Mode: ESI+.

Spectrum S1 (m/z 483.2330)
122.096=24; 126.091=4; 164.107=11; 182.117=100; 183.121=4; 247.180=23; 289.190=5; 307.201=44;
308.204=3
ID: Losses from the precursor: C6H8O6 to 307.201. Tentative formulas, best first: C23H35N2O9+ (89% of fragment height). Assuming C23H35N2O9+: fragment formulas: 307.201 C17H27N2O3+, 289.190 C17H25N2O2+, 247.180 C15H23N2O+, 182.117 C10H16NO2+, 164.107 C10H14NO+, 122.096 C8H12N+. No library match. RT 3.7 min.

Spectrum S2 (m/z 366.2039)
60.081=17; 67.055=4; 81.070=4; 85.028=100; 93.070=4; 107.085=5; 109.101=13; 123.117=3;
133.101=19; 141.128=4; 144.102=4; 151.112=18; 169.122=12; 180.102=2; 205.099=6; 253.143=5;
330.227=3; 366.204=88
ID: Low-mass fragments fit 169.122 C10H17O2+, 151.112 C10H15O+, 133.101 C10H13+, 109.101 C8H13+, 85.028 C4H5O2+, 60.081 C3H10N+. Often a marker: 85.028 (the acylcarnitine marker); isomers are possible. Tentative formulas, best first: C16H33NO6P+ (97% of fragment height). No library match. RT 3.7 min.

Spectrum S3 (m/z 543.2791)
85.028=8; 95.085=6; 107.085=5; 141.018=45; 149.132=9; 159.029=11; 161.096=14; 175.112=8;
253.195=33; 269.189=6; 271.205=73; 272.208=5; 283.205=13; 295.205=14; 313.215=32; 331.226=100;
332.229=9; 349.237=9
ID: Tentatively Cortolone-3-glucuronide, CC12CC(OC3OC(C(=O)O)C(O)C(O)C3O)CCC1CCC1C2C(=O)CC2(C)C1CCC2(O)C(O)CO or a related isomer (C27H42O11, [M+H]+). Class: Steroids and steroid derivatives. (p = 0.51). RT 3.7 min.
Chance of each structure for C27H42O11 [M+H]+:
  CC12CCC(OC3OC(C(=O)O)C(O)C(O)C3O)CC1CCC1C2C(=O)CC2(C)C1CCC2(O)C(O)CO: 23%
  Cortolone-3-glucuronide, CC12CC(OC3OC(C(=O)O)C(O)C(O)C3O)CCC1CCC1C2C(=O)CC2(C)C1CCC2(O)C(O)CO: 13%
  CC12CCC(O)CC1CCC1C2C(O)CC2(C)C1CCC2(O)C(=O)COC1OC(C(=O)O)C(O)C(O)C1O: 5%
  not listed: 59%

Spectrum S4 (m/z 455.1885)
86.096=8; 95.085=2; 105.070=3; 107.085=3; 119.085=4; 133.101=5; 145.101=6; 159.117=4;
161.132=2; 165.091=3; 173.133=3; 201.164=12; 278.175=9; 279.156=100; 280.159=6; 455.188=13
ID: Losses from the precursor: C6H8O6 to 279.156. Ion C20H32NaO10+, likely [M+Na]+ of C20H32O10; structure open. (p = 0.74). RT 3.7 min.

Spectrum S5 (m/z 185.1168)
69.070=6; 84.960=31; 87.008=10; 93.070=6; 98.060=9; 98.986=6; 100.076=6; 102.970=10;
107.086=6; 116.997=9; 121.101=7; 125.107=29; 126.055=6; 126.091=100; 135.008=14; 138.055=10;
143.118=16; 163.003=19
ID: Best ion formula, uncertain: C10H17O3+. Some main peaks are unassigned, so the spectrum may be mixed. RT 3.7 min.

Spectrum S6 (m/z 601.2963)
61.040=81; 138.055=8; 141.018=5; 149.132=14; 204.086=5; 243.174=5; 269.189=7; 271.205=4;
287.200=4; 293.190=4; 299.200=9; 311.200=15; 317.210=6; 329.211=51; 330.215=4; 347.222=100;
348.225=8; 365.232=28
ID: Low-mass fragments fit 149.132 C11H17+, 138.055 C7H8NO2+. Tentative formulas, best first: C28H45N2O12+ (100% of fragment height). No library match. RT 3.7 min.

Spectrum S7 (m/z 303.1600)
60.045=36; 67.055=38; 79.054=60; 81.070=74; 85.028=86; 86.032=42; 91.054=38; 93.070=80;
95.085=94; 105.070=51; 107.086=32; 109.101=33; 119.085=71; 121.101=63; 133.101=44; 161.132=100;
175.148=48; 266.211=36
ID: Low-mass fragments fit 161.132 C12H17+, 121.101 C9H13+, 119.085 C9H11+, 95.085 C7H11+, 93.070 C7H9+, 85.028 C4H5O2+, 81.070 C6H9+, 79.054 C6H7+. No formula scored well. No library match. RT 3.7 min.

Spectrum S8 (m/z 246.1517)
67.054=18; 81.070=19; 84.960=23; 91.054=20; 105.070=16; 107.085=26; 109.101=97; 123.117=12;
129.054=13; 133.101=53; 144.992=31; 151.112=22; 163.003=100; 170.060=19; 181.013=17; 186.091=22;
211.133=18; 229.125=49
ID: Losses from the precursor: NH3 to 229.125. Ion C12H24NO2S+, likely [M+NH4]+ of C12H20O2S; structure open. (p = 0.76). RT 3.7 min.

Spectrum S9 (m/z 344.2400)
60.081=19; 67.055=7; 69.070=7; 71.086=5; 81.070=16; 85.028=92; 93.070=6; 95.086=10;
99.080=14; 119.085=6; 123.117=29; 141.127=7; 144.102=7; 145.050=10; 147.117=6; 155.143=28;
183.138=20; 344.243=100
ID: Ion C18H34NO5+, likely [M+H]+ of C18H33NO5; structure open. (p = 0.71). RT 3.7 min.

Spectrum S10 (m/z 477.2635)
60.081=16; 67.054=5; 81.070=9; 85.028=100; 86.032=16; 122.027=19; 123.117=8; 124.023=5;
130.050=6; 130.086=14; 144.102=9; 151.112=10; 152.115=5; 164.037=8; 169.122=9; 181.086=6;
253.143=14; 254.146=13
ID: Best ion formula, uncertain: C22H41N2O7S+. A better scan would help confirm this. (p = 0.69). RT 3.8 min.

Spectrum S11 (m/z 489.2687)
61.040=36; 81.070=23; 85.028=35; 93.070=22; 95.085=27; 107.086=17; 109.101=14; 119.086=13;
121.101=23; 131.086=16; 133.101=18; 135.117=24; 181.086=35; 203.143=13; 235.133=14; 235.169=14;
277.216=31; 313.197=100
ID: Best ion formula, uncertain: C24H41O10+. This ion alone may not settle the call. (p = 0.72). RT 3.8 min.

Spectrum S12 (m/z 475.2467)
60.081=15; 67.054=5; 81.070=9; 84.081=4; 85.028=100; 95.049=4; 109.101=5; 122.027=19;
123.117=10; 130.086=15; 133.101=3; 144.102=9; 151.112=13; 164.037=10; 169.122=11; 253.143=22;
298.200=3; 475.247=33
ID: Peaks explained: 253.143 C14H21O4+, 151.112 C10H15O+, 130.086 C6H12NO2+, 122.027 C3H8NO2S+, 85.028 C4H5O2+, 60.081 C3H10N+. Best ion formula, uncertain: C22H39N2O7S+. (p = 0.79). RT 3.8 min.

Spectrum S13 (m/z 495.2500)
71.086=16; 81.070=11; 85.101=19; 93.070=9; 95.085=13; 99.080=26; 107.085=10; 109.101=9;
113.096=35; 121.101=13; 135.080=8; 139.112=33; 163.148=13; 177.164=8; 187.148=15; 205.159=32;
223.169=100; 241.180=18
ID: Low-mass fragments fit 163.148 C12H19+, 139.112 C9H15O+, 121.101 C9H13+, 113.096 C7H13O+, 99.080 C6H11O+, 95.085 C7H11+, 85.101 C6H13+, 71.086 C5H11+. Tentative formulas, best first: C26H40O7P+ (97% of fragment height). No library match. RT 3.8 min.

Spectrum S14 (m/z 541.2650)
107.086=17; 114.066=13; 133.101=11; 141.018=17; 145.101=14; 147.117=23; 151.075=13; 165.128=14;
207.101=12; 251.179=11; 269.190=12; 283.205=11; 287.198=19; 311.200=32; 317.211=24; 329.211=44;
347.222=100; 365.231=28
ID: Peaks explained: 347.222 C21H31O4+, 329.211 C21H29O3+. Tentatively CC12CCC(OC3OC(C(=O)O)C(O)C(O)C3O)CC1CCC1C2C(=O)CC2(C)C1CCC2(O)C(=O)CO or a related isomer (C27H40O11, [M+H]+). Class: Steroids and steroid derivatives. (p = 0.51). RT 3.8 min.
Chance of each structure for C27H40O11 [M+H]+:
  CC12CCC(OC3OC(C(=O)O)C(O)C(O)C3O)CC1CCC1C2C(=O)CC2(C)C1CCC2(O)C(=O)CO: 33%
  CC12CCC(O)CC1CCC1C2C(=O)CC2(C)C1CCC2(O)C(=O)COC1OC(C(=O)O)C(O)C(O)C1O: 23%
  not listed: 44%

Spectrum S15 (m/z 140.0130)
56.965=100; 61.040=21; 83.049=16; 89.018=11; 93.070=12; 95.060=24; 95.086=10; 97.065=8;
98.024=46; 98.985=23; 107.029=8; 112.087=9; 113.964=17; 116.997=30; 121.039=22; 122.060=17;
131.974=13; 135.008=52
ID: No formula scored well. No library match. RT 3.8 min.

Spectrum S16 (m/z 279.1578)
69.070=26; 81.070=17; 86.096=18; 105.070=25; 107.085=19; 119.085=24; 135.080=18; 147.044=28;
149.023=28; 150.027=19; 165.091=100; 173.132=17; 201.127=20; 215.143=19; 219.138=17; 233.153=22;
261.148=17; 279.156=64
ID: Losses from the precursor: H2O to 261.148, CH2O2 to 233.153, C2H4O2 to 219.138. Low-mass fragments fit 173.132 C13H17+, 135.080 C9H11O+, 119.085 C9H11+, 107.085 C8H11+, 105.070 C8H9+, 86.096 C5H12N+, 81.070 C6H9+, 69.070 C5H9+. Often a marker: 86.096 (leucine or isoleucine immonium); isomers are possible. No formula scored well. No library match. RT 3.8 min.

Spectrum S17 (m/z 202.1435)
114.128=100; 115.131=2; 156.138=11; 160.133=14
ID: Losses from the precursor: C2H2O to 160.133, CH2O2 to 156.138. Fragment formulas: 160.133 C8H18NO2+, 114.128 C7H16N+. [M+H]+ of C10H19NO3, probably N-Acetylaminooctanoic acid, CCCCCCC(NC(C)=O)C(=O)O. Class: Carboxylic acids and derivatives. (p = 0.73). RT 3.8 min.
Chance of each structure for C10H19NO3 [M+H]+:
  N-Acetylaminooctanoic acid, CCCCCCC(NC(C)=O)C(=O)O: 73%
  not listed: 27%

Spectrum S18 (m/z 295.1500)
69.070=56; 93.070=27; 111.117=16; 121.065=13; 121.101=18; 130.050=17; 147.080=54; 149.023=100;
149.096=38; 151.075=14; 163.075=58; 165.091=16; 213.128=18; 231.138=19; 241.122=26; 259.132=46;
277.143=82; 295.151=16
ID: Best ion formula, uncertain: C11H23N2O7+. This spectrum alone may not be enough to confirm it. (p = 0.66). RT 3.8 min.

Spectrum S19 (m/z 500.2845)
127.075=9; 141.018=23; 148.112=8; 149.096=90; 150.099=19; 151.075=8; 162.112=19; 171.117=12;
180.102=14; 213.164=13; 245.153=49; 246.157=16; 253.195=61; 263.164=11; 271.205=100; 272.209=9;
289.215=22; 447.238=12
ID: Ion C25H42NO9+, likely [M+NH4]+ of C25H38O9; structure open. Class: Steroids and steroid derivatives. (p = 0.81). RT 3.9 min.
Chance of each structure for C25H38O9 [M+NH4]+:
  11-beta-hydroxyandrosterone-3-glucuronide, CC12CC(O)C3C(CCC4CC(OC5OC(C(=O)O)C(O)C(O)C5O)CCC43C)C1CCC2=O: 33%
  CC12CC(O)C3C(CCC4CC(OC(=O)C(O)C(O)C(O)C(O)C=O)CCC43C)C1CCC2=O: 4%
  CC12CCC3C(CCC4CC(OC5OC(C(=O)O)C(O)C(O)C5O)CC(O)C43C)C1CCC2=O: 4%
  not listed: 59%

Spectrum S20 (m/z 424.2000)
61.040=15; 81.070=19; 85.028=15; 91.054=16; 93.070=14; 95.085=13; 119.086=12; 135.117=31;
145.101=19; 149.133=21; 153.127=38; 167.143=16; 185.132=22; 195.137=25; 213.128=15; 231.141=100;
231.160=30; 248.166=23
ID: Low-mass fragments fit 167.143 C11H19O+, 153.127 C10H17O+, 149.133 C11H17+, 145.101 C11H13+, 135.117 C10H15+, 91.054 C7H7+, 85.028 C4H5O2+, 81.070 C6H9+. Often a marker: 91.054 (benzyl or tropylium); isomers are possible. No formula scored well. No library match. RT 3.9 min.

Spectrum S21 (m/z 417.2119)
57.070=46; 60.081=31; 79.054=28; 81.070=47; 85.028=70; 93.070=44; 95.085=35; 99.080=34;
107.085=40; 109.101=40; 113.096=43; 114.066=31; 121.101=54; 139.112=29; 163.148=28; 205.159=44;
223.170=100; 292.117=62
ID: Best ion formula, uncertain: C20H33O9+. (p = 0.69). RT 3.9 min.

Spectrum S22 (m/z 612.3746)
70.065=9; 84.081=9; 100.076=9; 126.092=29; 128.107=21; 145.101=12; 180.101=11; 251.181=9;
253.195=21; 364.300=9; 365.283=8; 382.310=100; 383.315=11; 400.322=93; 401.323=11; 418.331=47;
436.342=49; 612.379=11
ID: Losses from the precursor: C6H8O6 to 436.342. Main product ions: 400.322 C26H42NO2+, 382.310 C26H40NO+. Ion C32H54NO10+, likely [M+H]+ of C32H53NO10; structure open. Class: Steroids and steroid derivatives. (p = 0.90). RT 3.9 min.

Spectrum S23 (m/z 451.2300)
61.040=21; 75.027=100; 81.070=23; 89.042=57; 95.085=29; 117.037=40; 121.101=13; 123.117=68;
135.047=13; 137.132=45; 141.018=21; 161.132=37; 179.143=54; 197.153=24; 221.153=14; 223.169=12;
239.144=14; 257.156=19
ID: Low-mass fragments fit 161.132 C12H17+, 137.132 C10H17+, 123.117 C9H15+, 121.101 C9H13+, 95.085 C7H11+, 81.070 C6H9+. No formula scored well. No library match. RT 3.9 min.

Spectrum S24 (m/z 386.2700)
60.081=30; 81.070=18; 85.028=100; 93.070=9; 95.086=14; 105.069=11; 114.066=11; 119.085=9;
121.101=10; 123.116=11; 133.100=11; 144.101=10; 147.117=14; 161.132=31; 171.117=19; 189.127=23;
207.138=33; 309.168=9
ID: Best ion formula, uncertain: C24H36NO3+. A better scan would help confirm this. (p = 0.76). RT 3.9 min.

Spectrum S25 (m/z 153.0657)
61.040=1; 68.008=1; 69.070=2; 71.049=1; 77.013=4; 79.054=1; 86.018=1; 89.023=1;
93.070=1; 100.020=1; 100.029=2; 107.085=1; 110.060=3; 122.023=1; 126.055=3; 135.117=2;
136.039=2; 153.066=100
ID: Losses from the precursor: NH3 to 136.039, HCN to 126.055, CH5N to 122.023, HNCO to 110.060. Assigned ions: 126.055 C6H8NO2+, 110.060 C6H8NO+, 77.013 C4HN2+. [M+H]+ of C7H8N2O2, probably N1-Methyl-2-pyridone-5-carboxamide, Cn1cc(C(N)=O)ccc1=O. (p = 0.83). RT 3.9 min.
Chance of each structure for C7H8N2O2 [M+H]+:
  N1-Methyl-2-pyridone-5-carboxamide, Cn1cc(C(N)=O)ccc1=O: 83%
  not listed: 17%

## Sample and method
Source: Homo sapiens
Mass spectrometer: Q Exactive
Preparation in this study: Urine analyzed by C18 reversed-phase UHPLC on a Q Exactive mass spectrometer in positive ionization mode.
Sample metadata: material: urine; clinical group: healthy; method: C18 RP-UHPLC positive mode, Q Exactive
Study: SEED Grants - - Urine
Tags: GNPS, Urine, SEED Grants, Metabolomics
Accession: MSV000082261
